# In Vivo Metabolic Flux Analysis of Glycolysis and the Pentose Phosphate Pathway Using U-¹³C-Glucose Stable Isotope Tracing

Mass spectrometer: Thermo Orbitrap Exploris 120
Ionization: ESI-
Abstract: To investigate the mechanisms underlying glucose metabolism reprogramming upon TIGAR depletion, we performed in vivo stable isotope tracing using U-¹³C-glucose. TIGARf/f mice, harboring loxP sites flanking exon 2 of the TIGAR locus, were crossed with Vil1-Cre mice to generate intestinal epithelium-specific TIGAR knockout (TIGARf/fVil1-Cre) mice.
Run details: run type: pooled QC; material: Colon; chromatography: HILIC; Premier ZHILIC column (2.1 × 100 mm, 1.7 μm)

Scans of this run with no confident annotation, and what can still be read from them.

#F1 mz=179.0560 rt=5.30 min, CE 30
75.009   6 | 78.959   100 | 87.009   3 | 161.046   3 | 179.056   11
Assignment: Tentative composition C6H11O6-. Some main peaks are unassigned, so the spectrum may be mixed. The spectrum may be mixed.

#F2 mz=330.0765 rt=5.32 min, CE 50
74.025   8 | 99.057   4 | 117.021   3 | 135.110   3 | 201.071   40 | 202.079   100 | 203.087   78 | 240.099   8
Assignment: Small ions: 74.025 C2H4NO2-. Candidate ion formulas, none certain: C20H12NO4- (score 0.40, explains 77%); C18H14F2NOS- (score 0.08, explains 69%).

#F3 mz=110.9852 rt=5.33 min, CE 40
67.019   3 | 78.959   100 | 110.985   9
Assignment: Likely Methyl dihydrogen phosphate, COP(=O)(O)O (CH5O4P, [M-H]-).
Peak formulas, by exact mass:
78.959 = O3P- metaphosphate
110.985 = precursor
Possible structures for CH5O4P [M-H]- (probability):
Methyl dihydrogen phosphate, COP(=O)(O)O, p=0.74
not listed, p=0.26

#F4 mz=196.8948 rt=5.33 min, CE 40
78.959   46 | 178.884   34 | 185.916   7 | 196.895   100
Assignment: Likely inorganic or metal-containing ion. A better scan would help confirm this.

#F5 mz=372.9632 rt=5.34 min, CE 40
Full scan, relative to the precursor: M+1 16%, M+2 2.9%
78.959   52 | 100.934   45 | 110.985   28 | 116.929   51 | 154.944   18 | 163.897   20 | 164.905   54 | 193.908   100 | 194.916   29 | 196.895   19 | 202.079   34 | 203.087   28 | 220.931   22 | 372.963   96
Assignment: Likely inorganic or metal-containing ion.

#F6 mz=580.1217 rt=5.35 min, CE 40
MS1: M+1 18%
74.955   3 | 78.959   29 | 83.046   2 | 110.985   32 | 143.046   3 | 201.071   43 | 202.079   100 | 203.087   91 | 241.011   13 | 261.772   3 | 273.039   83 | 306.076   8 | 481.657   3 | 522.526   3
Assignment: Candidate ion formulas, none certain: C17H31N3O15PS- (score 0.39, explains 82%).

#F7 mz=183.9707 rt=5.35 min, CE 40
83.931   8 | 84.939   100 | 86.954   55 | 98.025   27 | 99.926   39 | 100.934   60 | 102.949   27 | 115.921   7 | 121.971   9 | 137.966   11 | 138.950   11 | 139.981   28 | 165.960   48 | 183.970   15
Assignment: Likely inorganic or metal-containing ion.

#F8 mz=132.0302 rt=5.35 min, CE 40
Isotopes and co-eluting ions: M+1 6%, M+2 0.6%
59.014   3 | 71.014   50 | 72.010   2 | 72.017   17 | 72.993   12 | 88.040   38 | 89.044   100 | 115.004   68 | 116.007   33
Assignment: Composition C4H6NO4-; not identified further. Class: Carboxylic acids and derivatives.
Peak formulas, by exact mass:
71.014 = C3H3O2-
72.993 = C2HO3-
88.040 = C3H6NO2-
115.004 = C4H3O4-
